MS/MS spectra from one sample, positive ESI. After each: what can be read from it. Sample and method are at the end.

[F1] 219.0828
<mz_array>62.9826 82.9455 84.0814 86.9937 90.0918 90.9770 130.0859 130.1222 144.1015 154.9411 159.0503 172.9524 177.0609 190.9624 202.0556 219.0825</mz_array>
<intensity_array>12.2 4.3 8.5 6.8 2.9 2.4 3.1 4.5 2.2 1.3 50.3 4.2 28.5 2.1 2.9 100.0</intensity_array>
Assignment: No annotation. RT 13 s.

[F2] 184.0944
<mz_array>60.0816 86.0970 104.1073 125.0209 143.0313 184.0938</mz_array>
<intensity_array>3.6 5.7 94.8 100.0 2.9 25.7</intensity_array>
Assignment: Ion C7H15NNaO3+, likely [M+Na]+ of C7H15NO3; structure open. This ion alone may not settle the call. RT 14 s.
Peaks:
  184.0938 = precursor
  125.0209 = C4H6NaO3+ (loss of C3H9N)
  104.1073 = C5H14NO+ (loss of C2HNaO2)
  86.0970 = C5H12N+ (loss of C2H3NaO3)

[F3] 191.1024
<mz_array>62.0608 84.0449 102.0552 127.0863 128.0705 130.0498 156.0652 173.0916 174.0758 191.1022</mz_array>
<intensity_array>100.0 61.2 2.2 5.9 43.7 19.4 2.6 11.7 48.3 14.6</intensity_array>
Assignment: [M+H]+ of C7H14N2O4; best candidate, uncertain: n5-(2-hydroxyethyl)-l-glutamine, NC(CCC(=O)NCCO)C(=O)O. Likely class: Carboxylic acids and derivatives. RT 17 s.
Candidates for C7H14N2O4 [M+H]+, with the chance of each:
  n5-(2-hydroxyethyl)-l-glutamine, NC(CCC(=O)NCCO)C(=O)O: 0.65
  2-amino-5-(2-aminoethoxy)-5-oxopentanoic acid, NCCOC(=O)CCC(N)C(=O)O: 0.12
  not listed: 0.23
Peaks:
  191.1022 = precursor
  174.0758 = C7H12NO4+ (loss of NH3)
  173.0916 = C7H13N2O3+ (loss of H2O)
  130.0498 = C5H8NO3+ (loss of C2H7NO)
  128.0705 = C6H10NO2+ (loss of CH5NO2)
  127.0863 = C6H11N2O+ (loss of CH2O2 + H2O)
  84.0449 = C4H6NO+
  62.0608 = C2H8NO+

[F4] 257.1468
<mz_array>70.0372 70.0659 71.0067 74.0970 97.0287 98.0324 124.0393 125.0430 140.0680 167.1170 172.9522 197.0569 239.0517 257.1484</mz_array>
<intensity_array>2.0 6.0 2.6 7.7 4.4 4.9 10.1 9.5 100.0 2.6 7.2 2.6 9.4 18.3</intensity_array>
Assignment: Fragments with one fitting formula: 74.0970 C4H12N+, 70.0659 C4H8N+. RT 18 s.

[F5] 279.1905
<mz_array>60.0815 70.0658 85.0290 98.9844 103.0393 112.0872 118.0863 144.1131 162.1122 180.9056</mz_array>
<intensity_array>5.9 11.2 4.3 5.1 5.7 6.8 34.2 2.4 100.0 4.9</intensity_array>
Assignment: Tentative formulas, best first: C12H27N2O5+ 0.34. Fragments with one fitting formula: 118.0863 C5H12NO2+, 103.0393 C4H7O3+, 70.0658 C4H8N+, 60.0815 C3H10N+. RT 18 s.

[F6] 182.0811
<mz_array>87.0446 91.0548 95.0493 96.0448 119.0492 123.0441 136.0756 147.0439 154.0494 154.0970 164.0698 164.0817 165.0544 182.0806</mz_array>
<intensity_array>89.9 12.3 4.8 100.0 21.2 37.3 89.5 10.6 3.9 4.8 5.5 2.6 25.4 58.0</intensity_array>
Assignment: [M+H]+ of C9H11NO3; best candidate, uncertain: Tyrosine, NC(Cc1ccc(O)cc1)C(=O)O. RT 19 s.
Candidates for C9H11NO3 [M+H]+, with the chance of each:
  Tyrosine, NC(Cc1ccc(O)cc1)C(=O)O: 0.66
  not listed: 0.34
Peaks:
  182.0806 = precursor
  165.0544 = C9H9O3+ (loss of NH3)
  147.0439 = C9H7O2+ (loss of H2O + NH3)
  136.0756 = C8H10NO+ (loss of CH2O2)
  123.0441 = C7H7O2+ (loss of C2H5NO)
  119.0492 = C8H7O+ (loss of CH5NO2)
  96.0448 = C5H6NO+ (loss of C4H6O2)
  95.0493 = C6H7O+ (loss of C3H5NO2)
  91.0548 = C7H7+ (loss of C2H5NO3)
  87.0446 = C4H7O2+ (loss of C5H5NO)

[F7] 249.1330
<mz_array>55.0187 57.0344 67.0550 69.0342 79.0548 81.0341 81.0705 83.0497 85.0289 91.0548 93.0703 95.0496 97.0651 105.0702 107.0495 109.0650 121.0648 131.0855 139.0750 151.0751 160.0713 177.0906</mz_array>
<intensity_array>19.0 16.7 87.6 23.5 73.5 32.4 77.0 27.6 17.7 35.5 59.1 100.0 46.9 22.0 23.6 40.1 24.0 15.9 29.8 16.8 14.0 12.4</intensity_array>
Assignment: Best ion formula, uncertain: C11H21O6+. RT 21 s.
Peaks:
  177.0906 = C11H13O2+ (loss of H8O4)
  151.0751 = C9H11O2+ (loss of C2H10O4)
  139.0750 = C8H11O2+
  131.0855 = C10H11+
  121.0648 = C8H9O+
  109.0650 = C7H9O+
  107.0495 = C7H7O+
  105.0702 = C8H9+
  97.0651 = C6H9O+
  95.0496 = C6H7O+
  93.0703 = C7H9+
  91.0548 = C7H7+
  85.0289 = C4H5O2+
  83.0497 = C5H7O+
  81.0705 = C6H9+
  81.0341 = C5H5O+
  79.0548 = C6H7+
  69.0342 = C4H5O+
  67.0550 = C5H7+
  57.0344 = C3H5O+
  55.0187 = C3H3O+

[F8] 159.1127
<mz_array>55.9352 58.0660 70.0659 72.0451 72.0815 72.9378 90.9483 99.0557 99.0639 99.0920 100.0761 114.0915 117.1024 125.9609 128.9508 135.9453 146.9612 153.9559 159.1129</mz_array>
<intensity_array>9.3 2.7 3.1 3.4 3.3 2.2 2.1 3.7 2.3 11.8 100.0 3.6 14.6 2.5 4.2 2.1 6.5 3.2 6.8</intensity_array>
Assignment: [M+H]+ of C7H14N2O2; best candidate, uncertain: N-(3-acetamidopropyl)acetamide, CC(=O)NCCCNC(C)=O. Likely class: Carboxylic acids and derivatives. RT 23 s.
Candidates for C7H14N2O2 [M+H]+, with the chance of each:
  N-(3-acetamidopropyl)acetamide, CC(=O)NCCCNC(C)=O: 0.70
  not listed: 0.30
Peaks:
  159.1129 = precursor
  117.1024 = C5H13N2O+ (loss of C2H2O)
  100.0761 = C5H10NO+ (loss of C2H5NO)
  99.0920 = C5H11N2+ (loss of C2H4O2)

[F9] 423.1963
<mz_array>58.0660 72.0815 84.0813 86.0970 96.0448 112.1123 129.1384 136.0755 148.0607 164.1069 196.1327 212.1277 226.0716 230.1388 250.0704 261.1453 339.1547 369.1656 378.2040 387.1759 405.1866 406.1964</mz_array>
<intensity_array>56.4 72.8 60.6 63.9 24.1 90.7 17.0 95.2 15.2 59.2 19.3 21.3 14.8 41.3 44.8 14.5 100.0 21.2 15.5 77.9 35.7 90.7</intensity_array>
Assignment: Ion C17H31N2O10+, likely [M+H]+ of C17H30N2O10; structure open. RT 24 s.
Peaks:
  406.1964 = C17H30N2O9+•
  405.1866 = C17H29N2O9+ (loss of H2O)
  387.1759 = C17H27N2O8+ (loss of 2 H2O)
  369.1656 = C17H25N2O7+ (loss of 3 H2O)
  339.1547 = C16H23N2O6+ (loss of CH8O4)
  261.1453 = C11H21N2O5+
  230.1388 = C11H20NO4+
  226.0716 = C10H12NO5+
  212.1277 = C11H18NO3+
  196.1327 = C11H18NO2+
  164.1069 = C10H14NO+
  148.0607 = C5H10NO4+
  136.0755 = C8H10NO+
  129.1384 = C7H17N2+
  112.1123 = C7H14N+
  96.0448 = C5H6NO+
  86.0970 = C5H12N+
  84.0813 = C5H10N+
  72.0815 = C4H10N+
  58.0660 = C3H8N+

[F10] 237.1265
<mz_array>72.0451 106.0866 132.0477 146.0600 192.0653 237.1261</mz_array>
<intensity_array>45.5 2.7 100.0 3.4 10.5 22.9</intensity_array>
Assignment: Tentative formulas, best first: C9H21N2O3S+ 0.58. If right, neutral C9H20N2O3S, [M+H]+. If C9H21N2O3S+: fragment formulas: 132.0477 C5H10NOS+, 72.0451 C3H6NO+. RT 28 s.

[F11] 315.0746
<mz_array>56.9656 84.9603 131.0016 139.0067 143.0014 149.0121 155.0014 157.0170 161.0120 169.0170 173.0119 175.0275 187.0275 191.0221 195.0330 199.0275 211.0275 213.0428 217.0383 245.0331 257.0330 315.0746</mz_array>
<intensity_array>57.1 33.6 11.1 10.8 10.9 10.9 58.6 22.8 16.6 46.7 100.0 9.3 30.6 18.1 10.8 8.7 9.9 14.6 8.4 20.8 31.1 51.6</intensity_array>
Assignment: Likely calcium adduct ion: CaC12H19O7+. RT 30 s.

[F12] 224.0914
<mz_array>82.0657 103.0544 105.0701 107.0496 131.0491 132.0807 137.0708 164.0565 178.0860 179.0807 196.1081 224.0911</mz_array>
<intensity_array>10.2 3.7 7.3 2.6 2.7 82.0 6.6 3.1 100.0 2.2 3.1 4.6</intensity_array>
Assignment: [M+H]+ of C11H13NO4; best candidate, uncertain: 2-(carboxymethylamino)-3-phenylpropanoic acid, O=C(O)CNC(Cc1ccccc1)C(=O)O. Likely class: Carboxylic acids and derivatives. RT 32 s.
Candidates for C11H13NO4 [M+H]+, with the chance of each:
  2-(carboxymethylamino)-3-phenylpropanoic acid, O=C(O)CNC(Cc1ccccc1)C(=O)O: 0.52
  not listed: 0.48
Peaks:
  224.0911 = precursor
  178.0860 = C10H12NO2+ (loss of CH2O2)
  132.0807 = C9H10N+ (loss of C2H4O4)
  105.0701 = C8H9+
  82.0657 = C5H8N+

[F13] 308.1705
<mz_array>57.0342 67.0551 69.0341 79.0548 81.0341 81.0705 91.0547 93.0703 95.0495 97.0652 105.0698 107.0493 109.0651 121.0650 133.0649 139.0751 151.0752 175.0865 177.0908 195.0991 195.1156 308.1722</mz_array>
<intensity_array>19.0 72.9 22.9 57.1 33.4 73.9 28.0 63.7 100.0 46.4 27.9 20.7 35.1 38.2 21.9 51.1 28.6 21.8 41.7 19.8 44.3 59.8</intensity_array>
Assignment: Best ion formula, uncertain: C13H26NO7+. The call may need more than this one scan. RT 34 s.
Peaks:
  308.1722 = precursor
  177.0908 = C11H13O2+
  151.0752 = C9H11O2+
  139.0751 = C8H11O2+
  133.0649 = C9H9O+
  121.0650 = C8H9O+
  109.0651 = C7H9O+
  107.0493 = C7H7O+
  105.0698 = C8H9+
  97.0652 = C6H9O+
  95.0495 = C6H7O+
  93.0703 = C7H9+
  91.0547 = C7H7+
  81.0705 = C6H9+
  81.0341 = C5H5O+
  79.0548 = C6H7+
  69.0341 = C4H5O+
  67.0551 = C5H7+
  57.0342 = C3H5O+

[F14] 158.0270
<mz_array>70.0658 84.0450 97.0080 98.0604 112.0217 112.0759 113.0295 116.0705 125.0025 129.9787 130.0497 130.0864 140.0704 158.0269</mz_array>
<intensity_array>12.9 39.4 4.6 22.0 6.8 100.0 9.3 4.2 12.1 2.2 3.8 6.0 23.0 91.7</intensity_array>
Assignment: Best ion formula, uncertain: C6H8NO2S+. RT 35 s.

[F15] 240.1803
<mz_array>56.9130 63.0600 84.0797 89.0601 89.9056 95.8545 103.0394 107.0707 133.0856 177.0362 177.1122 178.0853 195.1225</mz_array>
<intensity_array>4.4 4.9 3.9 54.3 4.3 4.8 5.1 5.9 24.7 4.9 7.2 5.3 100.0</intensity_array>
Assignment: [M+NH4]+ of C10H22O5, probably 3,6,9,12-Tetraoxatetradecan-1-ol, CCOCCOCCOCCOCCO. Likely class: Organooxygen compounds. RT 35 s.
Candidates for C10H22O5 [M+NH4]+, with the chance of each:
  3,6,9,12-Tetraoxatetradecan-1-ol, CCOCCOCCOCCOCCO: 0.71
  not listed: 0.29
Peaks:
  195.1225 = C8H19O5+ (loss of C2H7N)
  177.1122 = C8H17O4+ (loss of C2H9NO)
  107.0707 = C4H11O3+
  103.0394 = C4H7O3+
  89.0601 = C4H9O2+

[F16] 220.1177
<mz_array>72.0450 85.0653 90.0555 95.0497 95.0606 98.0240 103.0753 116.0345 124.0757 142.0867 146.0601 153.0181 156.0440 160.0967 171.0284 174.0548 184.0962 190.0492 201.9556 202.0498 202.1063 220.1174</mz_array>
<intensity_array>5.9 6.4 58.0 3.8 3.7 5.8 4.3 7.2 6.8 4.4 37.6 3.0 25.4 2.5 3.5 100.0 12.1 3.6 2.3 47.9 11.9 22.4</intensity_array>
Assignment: Composition C9H18NO5+; not identified further. A better scan would help confirm this. Some main peaks are unassigned, so the spectrum may be mixed. RT 36 s.

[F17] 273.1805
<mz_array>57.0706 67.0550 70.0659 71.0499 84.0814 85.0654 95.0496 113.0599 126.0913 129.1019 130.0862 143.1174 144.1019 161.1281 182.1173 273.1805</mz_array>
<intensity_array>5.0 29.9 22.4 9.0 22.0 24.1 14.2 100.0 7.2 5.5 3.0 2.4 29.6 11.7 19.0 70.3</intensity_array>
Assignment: Ion C13H25N2O4+, likely [M+H]+ of C13H24N2O4; structure open. Likely class: Carboxylic acids and derivatives. RT 37 s.
Candidates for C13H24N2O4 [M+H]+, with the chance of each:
  CC(=CC(=O)NCCCC(C(=O)O)N(C)C)CCO (in silico): 0.19
  not listed: 0.81
Peaks:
  273.1805 = precursor
  182.1173 = C10H16NO2+ (loss of C3H9NO2)
  161.1281 = C7H17N2O2+
  144.1019 = C7H14NO2+
  129.1019 = C6H13N2O+
  126.0913 = C7H12NO+
  113.0599 = C6H9O2+
  95.0496 = C6H7O+
  85.0654 = C5H9O+
  84.0814 = C5H10N+
  71.0499 = C4H7O+
  70.0659 = C4H8N+
  67.0550 = C5H7+
  57.0706 = C4H9+

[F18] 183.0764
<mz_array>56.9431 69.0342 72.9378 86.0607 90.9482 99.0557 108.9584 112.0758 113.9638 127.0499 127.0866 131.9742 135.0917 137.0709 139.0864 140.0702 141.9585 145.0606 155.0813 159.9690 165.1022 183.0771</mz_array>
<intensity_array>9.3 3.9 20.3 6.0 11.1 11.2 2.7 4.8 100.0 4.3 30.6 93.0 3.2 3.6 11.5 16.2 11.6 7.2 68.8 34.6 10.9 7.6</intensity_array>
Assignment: Composition C8H11N2O3+; not identified further. May be an in-source fragment. Some main peaks are unassigned, so the spectrum may be mixed. RT 40 s.

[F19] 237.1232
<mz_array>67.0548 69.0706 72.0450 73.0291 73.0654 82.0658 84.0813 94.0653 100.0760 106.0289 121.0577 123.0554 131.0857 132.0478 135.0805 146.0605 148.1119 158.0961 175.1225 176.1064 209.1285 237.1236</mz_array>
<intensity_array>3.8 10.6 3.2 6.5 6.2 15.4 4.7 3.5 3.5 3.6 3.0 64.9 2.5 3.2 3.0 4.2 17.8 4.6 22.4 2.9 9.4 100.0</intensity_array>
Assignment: Ion C12H17N2O3+, likely [M+H]+ of C12H16N2O3; structure open. RT 40 s.
Peaks:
  237.1236 = precursor
  209.1285 = C11H17N2O2+ (loss of CO)
  176.1064 = C11H14NO+ (loss of CH3NO2)
  175.1225 = C11H15N2+ (loss of CH2O3)
  158.0961 = C11H12N+ (loss of CH5NO3)
  148.1119 = C10H14N+ (loss of C2H3NO3)
  146.0605 = C9H8NO+ (loss of C3H9NO2)
  135.0805 = C9H11O+
  123.0554 = C6H7N2O+
  106.0289 = C6H4NO+
  100.0760 = C5H10NO+
  94.0653 = C6H8N+
  84.0813 = C5H10N+
  82.0658 = C5H8N+
  73.0654 = C4H9O+
  73.0291 = C3H5O2+
  72.0450 = C3H6NO+
  69.0706 = C5H9+
  67.0548 = C5H7+

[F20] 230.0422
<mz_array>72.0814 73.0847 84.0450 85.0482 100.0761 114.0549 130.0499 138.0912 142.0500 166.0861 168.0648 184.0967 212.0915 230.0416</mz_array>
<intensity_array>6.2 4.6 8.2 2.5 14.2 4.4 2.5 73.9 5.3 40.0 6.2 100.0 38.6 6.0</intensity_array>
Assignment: Fragments with one fitting formula: 142.0500 C6H8NO3+, 84.0450 C4H6NO+, 72.0814 C4H10N+. RT 42 s.

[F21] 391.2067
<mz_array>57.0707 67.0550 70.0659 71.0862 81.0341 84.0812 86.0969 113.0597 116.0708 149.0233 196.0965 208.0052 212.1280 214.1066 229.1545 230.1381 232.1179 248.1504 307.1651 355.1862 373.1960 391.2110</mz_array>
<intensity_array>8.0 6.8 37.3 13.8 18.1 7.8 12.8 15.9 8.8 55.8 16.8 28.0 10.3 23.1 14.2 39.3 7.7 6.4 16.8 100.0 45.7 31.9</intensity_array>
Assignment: Ion C17H31N2O8+, likely [M+H]+ of C17H30N2O8; structure open. Likely class: Carboxylic acids and derivatives. A better scan would help confirm this. RT 43 s.
Candidates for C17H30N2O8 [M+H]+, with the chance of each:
  CC(C)CC(NCC(=O)C(O)C(O)C(O)CO)C(=O)N1CCCC1C(=O)O (in silico): 0.13
  not listed: 0.87
Peaks:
  391.2110 = precursor
  373.1960 = C17H29N2O7+ (loss of H2O)
  355.1862 = C17H27N2O6+ (loss of 2 H2O)
  307.1651 = C16H23N2O4+ (loss of CH8O4)
  248.1504 = C11H22NO5+
  232.1179 = C10H18NO5+
  230.1381 = C11H20NO4+
  229.1545 = C11H21N2O3+
  212.1280 = C11H18NO3+
  196.0965 = C10H14NO3+
  149.0233 = C8H5O3+
  116.0708 = C5H10NO2+
  113.0597 = C6H9O2+
  86.0969 = C5H12N+
  84.0812 = C5H10N+
  81.0341 = C5H5O+
  71.0862 = C5H11+
  70.0659 = C4H8N+
  67.0550 = C5H7+
  57.0707 = C4H9+

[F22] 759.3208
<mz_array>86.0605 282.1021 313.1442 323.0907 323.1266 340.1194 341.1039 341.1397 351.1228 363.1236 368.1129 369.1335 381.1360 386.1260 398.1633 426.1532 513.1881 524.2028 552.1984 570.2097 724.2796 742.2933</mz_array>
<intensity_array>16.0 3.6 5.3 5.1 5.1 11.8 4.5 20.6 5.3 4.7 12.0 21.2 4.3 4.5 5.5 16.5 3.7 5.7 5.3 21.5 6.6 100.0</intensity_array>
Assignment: Tentative formulas, best first: C34H51N2O17+ 0.10; C43H48N2NaO9+ 0.10; C38H48N4NaO11+ 0.09. Mass differences fit NH3 to 742.2933. Fragments with one fitting formula: 86.0605 C4H8NO+. RT 45 s.

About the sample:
Sample origin: Solanum tuberosum
Acquired on: Orbitrap
Run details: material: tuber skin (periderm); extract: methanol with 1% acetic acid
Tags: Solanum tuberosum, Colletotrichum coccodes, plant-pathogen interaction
